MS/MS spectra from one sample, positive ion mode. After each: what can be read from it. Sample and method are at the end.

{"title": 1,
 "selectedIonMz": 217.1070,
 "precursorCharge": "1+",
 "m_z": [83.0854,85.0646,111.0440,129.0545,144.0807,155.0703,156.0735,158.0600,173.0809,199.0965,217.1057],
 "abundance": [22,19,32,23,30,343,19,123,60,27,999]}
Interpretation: Tentatively Lactone G (AA-DEG), O=C1CCCCC(=O)OCCOCCO1 (C10H16O5, [M+H]+). A better scan would help confirm this. Elutes at 222 s.
Assigned peaks: 217.1057 precursor; 199.0965 C10H15O4+ (loss of H2O); 173.0809 C8H13O4+ (loss of C2H4O); 155.0703 C8H11O3+ (loss of C2H6O2); 129.0545 C6H9O3+ (loss of C4H8O2); 111.0440 C6H7O2+ (loss of C4H10O3); 85.0646 C5H9O+ (loss of C5H8O4); 83.0854 C6H11+ (loss of C4H6O5)
Chance of each structure for C10H16O5 [M+H]+: 55% Lactone G (AA-DEG), O=C1CCCCC(=O)OCCOCCO1; 45% other

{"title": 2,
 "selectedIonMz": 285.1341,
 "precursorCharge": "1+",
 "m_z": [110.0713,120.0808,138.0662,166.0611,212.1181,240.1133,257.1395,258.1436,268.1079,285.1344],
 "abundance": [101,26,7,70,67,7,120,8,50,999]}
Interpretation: [M+H]+ of C15H16N4O2; a weak lead is CYCLO(-HIS-PHE), O=C1NC(Cc2cnc[nH]2)C(=O)NC1Cc1ccccc1 or something close to it. Likely class: Carboxylic acids and derivatives. Elutes at 144 s.
Assigned peaks: 285.1344 precursor; 268.1079 C15H14N3O2+ (loss of NH3); 257.1395 C14H17N4O+ (loss of CO); 240.1133 C14H14N3O+ (loss of CH3NO); 212.1181 C13H14N3+ (loss of C2H3NO2); 166.0611 C7H8N3O2+ (loss of C8H9N); 138.0662 C6H8N3O+ (loss of C9H9NO); 120.0808 C8H10N+ (loss of C7H7N3O2); 110.0713 C5H8N3+ (loss of C10H9NO2)
Chance of each structure: 65% CYCLO(-HIS-PHE), O=C1NC(Cc2cnc[nH]2)C(=O)NC1Cc1ccccc1 as [M+H]+; 7% Phe-his, NC(Cc1ccccc1)C(=O)NC(Cc1cnc[nH]1)C(=O)O as [M+H-H2O]+; 28% other

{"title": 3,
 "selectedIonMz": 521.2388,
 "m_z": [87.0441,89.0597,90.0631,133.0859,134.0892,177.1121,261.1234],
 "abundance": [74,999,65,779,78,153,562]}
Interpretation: [2M+H]+ of C14H16N2O3; probably cyclo(tyrosyl-prolyl), O=C1NC(Cc2ccc(O)cc2)C(=O)N2CCCC12 or a near isomer. Another ion of the same compound would help confirm this. Elutes at 217 s.
Assigned peaks: 261.1234 C14H17N2O3+; 87.0441 C4H7O2+

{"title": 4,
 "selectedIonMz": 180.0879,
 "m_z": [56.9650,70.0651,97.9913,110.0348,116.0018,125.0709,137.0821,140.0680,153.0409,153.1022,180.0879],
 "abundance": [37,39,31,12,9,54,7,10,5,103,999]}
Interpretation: Tentative composition C7H10N5O+. The call may need more than this one scan. Elutes at 148 s.

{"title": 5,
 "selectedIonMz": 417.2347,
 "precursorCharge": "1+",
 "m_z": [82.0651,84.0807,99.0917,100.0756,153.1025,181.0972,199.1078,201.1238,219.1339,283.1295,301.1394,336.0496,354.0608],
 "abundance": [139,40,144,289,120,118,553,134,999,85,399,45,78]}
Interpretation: C18H33N4O7+; most likely C18H32N4O7 as [M+H]+. No structure assigned. Elutes at 210 s.
Assigned peaks: 301.1394 C13H21N2O6+ (loss of C5H12N2O); 283.1295 C13H19N2O5+ (loss of C5H14N2O2); 219.1339 C9H19N2O4+ (loss of C9H14N2O3); 201.1238 C9H17N2O3+; 199.1078 C9H15N2O3+; 181.0972 C9H13N2O2+; 153.1025 C8H13N2O+; 100.0756 C5H10NO+; 99.0917 C5H11N2+; 84.0807 C5H10N+; 82.0651 C5H8N+

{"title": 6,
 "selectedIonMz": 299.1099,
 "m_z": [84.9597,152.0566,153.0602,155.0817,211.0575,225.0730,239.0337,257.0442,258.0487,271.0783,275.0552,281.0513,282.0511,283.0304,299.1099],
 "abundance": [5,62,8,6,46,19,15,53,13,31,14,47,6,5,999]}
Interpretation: Tentative composition C12H20NaO7+. Elutes at 171 s.

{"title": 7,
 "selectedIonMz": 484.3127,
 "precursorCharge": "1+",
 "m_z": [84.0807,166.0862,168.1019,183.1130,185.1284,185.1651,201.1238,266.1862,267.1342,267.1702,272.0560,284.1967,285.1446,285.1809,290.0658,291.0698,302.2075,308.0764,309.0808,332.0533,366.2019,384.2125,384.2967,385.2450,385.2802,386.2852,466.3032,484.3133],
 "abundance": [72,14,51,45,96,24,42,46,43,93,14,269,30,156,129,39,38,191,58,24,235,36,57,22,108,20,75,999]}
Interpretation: C23H42N5O6+; most likely C23H41N5O6 as [M+H]+. No structure assigned. Elutes at 211 s.
Assigned peaks: 484.3133 precursor; 466.3032 C23H40N5O5+ (loss of H2O); 385.2802 C19H37N4O4+ (loss of C4H5NO2); 385.2450 C18H33N4O5+ (loss of C5H9NO); 384.2967 C19H38N5O3+ (loss of C4H4O3); 384.2125 C18H30N3O6+ (loss of C5H12N2); 366.2019 C18H28N3O5+ (loss of C5H14N2O); 302.2075 C14H28N3O4+ (loss of C9H14N2O2); 285.1809 C14H25N2O4+ (loss of C9H17N3O2); 285.1446 C13H21N2O5+ (loss of C10H21N3O); 284.1967 C14H26N3O3+; 267.1702 C14H23N2O3+; 267.1342 C13H19N2O4+; 266.1862 C14H24N3O2+; 201.1238 C9H17N2O3+; 185.1651 C10H21N2O+; 185.1284 C9H17N2O2+; 183.1130 C9H15N2O2+; 168.1019 C9H14NO2+; 166.0862 C9H12NO2+; 84.0807 C5H10N+

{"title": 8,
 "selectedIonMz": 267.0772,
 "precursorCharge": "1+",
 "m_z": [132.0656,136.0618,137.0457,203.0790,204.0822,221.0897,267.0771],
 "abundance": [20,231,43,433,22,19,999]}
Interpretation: Tentative composition C10H16N2NaO3S+. Elutes at 145 s.
Assigned peaks: 267.0771 precursor; 221.0897 C9H14N2NaO3+ (loss of CH2S); 203.0790 C9H12N2NaO2+ (loss of CH4OS); 132.0656 C5H10NO3+ (loss of C5H6NNaS)
Chance of each structure for C10H16N2O3S [M+Na]+: 50% Cyclo(L-Pro-OMet), C[S+]([O-])CCC1NC(=O)C2CCCN2C1=O; 50% other

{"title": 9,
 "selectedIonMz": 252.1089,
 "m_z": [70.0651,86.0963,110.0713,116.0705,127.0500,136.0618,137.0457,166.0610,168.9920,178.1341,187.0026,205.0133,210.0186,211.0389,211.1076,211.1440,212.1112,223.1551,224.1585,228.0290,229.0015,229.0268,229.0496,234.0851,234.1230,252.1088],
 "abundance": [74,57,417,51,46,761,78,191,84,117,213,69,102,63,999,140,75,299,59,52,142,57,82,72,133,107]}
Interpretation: The ion is C10H14N5O3+. A better scan would help confirm this. Elutes at 146 s.

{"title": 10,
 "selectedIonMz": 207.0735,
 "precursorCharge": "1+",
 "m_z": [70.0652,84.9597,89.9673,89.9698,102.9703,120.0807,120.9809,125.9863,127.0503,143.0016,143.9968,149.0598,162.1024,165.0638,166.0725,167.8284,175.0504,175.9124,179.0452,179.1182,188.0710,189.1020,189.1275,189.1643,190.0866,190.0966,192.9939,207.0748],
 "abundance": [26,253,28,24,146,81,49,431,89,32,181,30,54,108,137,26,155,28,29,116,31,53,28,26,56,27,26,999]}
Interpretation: The ion is C8H12N2NaO3+. Another ion of the same compound would help confirm this. Elutes at 151 s.

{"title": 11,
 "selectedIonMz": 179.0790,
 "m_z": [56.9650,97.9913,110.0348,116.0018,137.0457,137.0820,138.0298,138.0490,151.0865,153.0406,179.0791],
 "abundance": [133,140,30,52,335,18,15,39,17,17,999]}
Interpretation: Tentative composition C7H12N2NaO2+. Possibly formed in the source. Elutes at 146 s.

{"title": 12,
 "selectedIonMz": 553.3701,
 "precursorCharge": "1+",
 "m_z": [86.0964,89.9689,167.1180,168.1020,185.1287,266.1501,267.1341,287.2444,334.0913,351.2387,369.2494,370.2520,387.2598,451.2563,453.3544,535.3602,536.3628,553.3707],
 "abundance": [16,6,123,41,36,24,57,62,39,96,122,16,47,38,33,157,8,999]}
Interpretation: C27H49N6O6+; most likely C27H48N6O6 as [M+H]+. No structure assigned. Elutes at 209 s.
Assigned peaks: 553.3707 precursor; 535.3602 C27H47N6O5+ (loss of H2O); 453.3544 C23H45N6O3+ (loss of C4H4O3); 451.2563 C22H35N4O6+ (loss of C5H14N2); 387.2598 C18H35N4O5+ (loss of C9H14N2O); 369.2494 C18H33N4O4+ (loss of C9H16N2O2); 351.2387 C18H31N4O3+; 287.2444 C14H31N4O2+; 267.1341 C13H19N2O4+; 266.1501 C13H20N3O3+; 185.1287 C9H17N2O2+; 168.1020 C9H14NO2+; 167.1180 C9H15N2O+; 86.0964 C5H12N+
Chance of each structure: 16% O=C1CCC(=O)NCCCCCNC(=O)CCC(=O)NCCCCCNC(=O)CCC(=O)NCCCCCN1 as [M+H]+ (in silico); 5% NCCCCCNC(=O)CCC(=O)NCCCCCNC(=O)CCC(=O)NCCCCCNC(=O)CCC(=O)O as [M+H-H2O]+; 79% other

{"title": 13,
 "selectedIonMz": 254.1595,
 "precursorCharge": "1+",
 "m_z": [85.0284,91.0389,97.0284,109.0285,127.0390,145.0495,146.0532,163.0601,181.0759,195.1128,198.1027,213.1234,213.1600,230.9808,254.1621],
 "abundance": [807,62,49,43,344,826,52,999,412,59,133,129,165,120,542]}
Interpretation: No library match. No formula scored well. Fragments with one fitting formula: 91.0389 C3H7O3+. Elutes at 223 s.

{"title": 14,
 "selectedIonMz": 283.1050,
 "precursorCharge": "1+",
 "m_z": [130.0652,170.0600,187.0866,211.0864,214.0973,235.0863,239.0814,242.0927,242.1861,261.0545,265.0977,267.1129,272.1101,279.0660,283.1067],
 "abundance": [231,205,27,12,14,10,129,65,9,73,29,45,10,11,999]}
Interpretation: C14H16N2NaO3+; most likely C14H16N2O3 as [M+Na]+. No structure assigned. Elutes at 220 s.
Assigned peaks: 283.1067 precursor; 211.0864 C13H11N2O+ (loss of CH5NaO2); 187.0866 C11H11N2O+ (loss of C3H5NaO2); 170.0600 C11H8NO+ (loss of C3H8NNaO2); 130.0652 C9H8N+ (loss of C5H8NNaO3)

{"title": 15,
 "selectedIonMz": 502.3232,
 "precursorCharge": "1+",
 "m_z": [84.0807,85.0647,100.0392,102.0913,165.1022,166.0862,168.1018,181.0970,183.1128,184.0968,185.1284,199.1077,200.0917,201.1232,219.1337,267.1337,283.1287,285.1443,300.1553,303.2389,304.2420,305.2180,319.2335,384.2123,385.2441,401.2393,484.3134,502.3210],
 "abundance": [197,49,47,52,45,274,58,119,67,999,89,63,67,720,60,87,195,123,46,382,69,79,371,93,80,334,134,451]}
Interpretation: Tentatively NCCCCCN(O)C(=O)CCC(=O)NCCCCCN(O)C(=O)CCC(=O)NCCCCC=O (C23H43N5O7, [M+H]+). Likely class: Fatty Acyls. Elutes at 187 s.
Assigned peaks: 502.3210 precursor; 484.3134 C23H42N5O6+ (loss of H2O); 401.2393 C18H33N4O6+ (loss of C5H11NO); 385.2441 C18H33N4O5+ (loss of C5H11NO2); 384.2123 C18H30N3O6+ (loss of C5H14N2O); 319.2335 C14H31N4O4+ (loss of C9H13NO3); 305.2180 C13H29N4O4+ (loss of C10H15NO3); 303.2389 C14H31N4O3+ (loss of C9H13NO4); 300.1553 C13H22N3O5+; 285.1443 C13H21N2O5+; 283.1287 C13H19N2O5+; 267.1337 C13H19N2O4+; 219.1337 C9H19N2O4+; 201.1232 C9H17N2O3+; 200.0917 C9H14NO4+; 199.1077 C9H15N2O3+; 185.1284 C9H17N2O2+; 184.0968 C9H14NO3+; 183.1128 C9H15N2O2+; 181.0970 C9H13N2O2+; 168.1018 C9H14NO2+; 166.0862 C9H12NO2+; 165.1022 C9H13N2O+; 102.0913 C5H12NO+; 100.0392 C4H6NO2+; 85.0647 C5H9O+; 84.0807 C5H10N+
Chance of each structure for C23H43N5O7 [M+H]+: 68% NCCCCCN(O)C(=O)CCC(=O)NCCCCCN(O)C(=O)CCC(=O)NCCCCC=O; 32% other

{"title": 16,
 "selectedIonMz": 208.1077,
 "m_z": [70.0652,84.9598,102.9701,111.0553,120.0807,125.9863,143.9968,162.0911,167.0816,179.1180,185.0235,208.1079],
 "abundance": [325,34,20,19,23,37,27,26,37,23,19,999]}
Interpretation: C10H14N3O2+; most likely C10H13N3O2 as [M+H]+. No structure assigned. Elutes at 212 s.
Assigned peaks: 208.1079 precursor; 167.0816 C8H11N2O2+ (loss of C2H3N); 120.0807 C8H10N+ (loss of C2H4N2O2); 111.0553 C5H7N2O+ (loss of C5H7NO); 70.0652 C4H8N+ (loss of C6H6N2O2)

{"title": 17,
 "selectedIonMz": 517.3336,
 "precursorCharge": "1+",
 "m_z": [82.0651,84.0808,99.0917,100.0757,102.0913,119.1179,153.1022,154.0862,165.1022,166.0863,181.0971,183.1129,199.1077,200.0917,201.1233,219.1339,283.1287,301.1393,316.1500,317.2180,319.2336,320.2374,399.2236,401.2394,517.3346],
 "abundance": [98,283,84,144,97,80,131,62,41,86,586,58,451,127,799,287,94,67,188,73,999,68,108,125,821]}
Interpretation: [M+H]+ of C23H44N6O7; a weak lead is abloxime / IC202C, NCCCCCN(O)C(=O)CCC(=O)NCCCCCN(O)C(=O)CCC(=O)NCCCCC=NO or something close to it. Elutes at 189 s.
Assigned peaks: 517.3346 precursor; 401.2394 C18H33N4O6+ (loss of C5H12N2O); 399.2236 C18H31N4O6+ (loss of C5H14N2O); 319.2336 C14H31N4O4+ (loss of C9H14N2O3); 317.2180 C14H29N4O4+; 316.1500 C13H22N3O6+; 301.1393 C13H21N2O6+; 283.1287 C13H19N2O5+; 219.1339 C9H19N2O4+; 201.1233 C9H17N2O3+; 200.0917 C9H14NO4+; 199.1077 C9H15N2O3+; 183.1129 C9H15N2O2+; 181.0971 C9H13N2O2+; 166.0863 C9H12NO2+; 165.1022 C9H13N2O+; 154.0862 C8H12NO2+; 153.1022 C8H13N2O+; 119.1179 C5H15N2O+; 102.0913 C5H12NO+; 100.0757 C5H10NO+; 99.0917 C5H11N2+; 84.0808 C5H10N+; 82.0651 C5H8N+
Chance of each structure for C23H44N6O7 [M+H]+: 21% abloxime / IC202C, NCCCCCN(O)C(=O)CCC(=O)NCCCCCN(O)C(=O)CCC(=O)NCCCCC=NO; 79% other

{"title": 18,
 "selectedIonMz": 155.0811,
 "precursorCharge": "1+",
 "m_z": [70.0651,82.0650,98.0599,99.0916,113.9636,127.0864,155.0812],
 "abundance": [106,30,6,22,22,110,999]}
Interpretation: [M+H]+ of C7H10N2O2; a weak lead is Cyclo-prolylglycine, O=C1NCC(=O)N2CCCC12 or something close to it. Elutes at 163 s.
Assigned peaks: 155.0812 precursor; 127.0864 C6H11N2O+ (loss of CO); 99.0916 C5H11N2+ (loss of C2O2); 98.0599 C5H8NO+ (loss of C2H3NO); 82.0650 C5H8N+ (loss of C2H3NO2); 70.0651 C4H8N+ (loss of C3H3NO2)
Chance of each structure for C7H10N2O2 [M+H]+: 67% Cyclo-prolylglycine, O=C1NCC(=O)N2CCCC12; 33% other

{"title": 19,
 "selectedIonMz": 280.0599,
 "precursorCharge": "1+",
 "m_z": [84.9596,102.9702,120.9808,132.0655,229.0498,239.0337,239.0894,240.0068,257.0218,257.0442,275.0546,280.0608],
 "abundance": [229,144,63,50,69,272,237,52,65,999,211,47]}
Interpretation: Likely calcium adduct ion: CaC10H14N3O4+. Elutes at 176 s.

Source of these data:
Sample origin: Micromonospora chokoriensis
Mass spectrometer: Q Exactive
Extract: Bligh and Dyer extraction, lower layer, methanol reconstituted
Medium: A1 agar
Method: Q Exactive
Data set: Micromonospora DesFerrioxamines
Tags: Micromonospora, Desferrioxamine, Ferrioxamine
Accession: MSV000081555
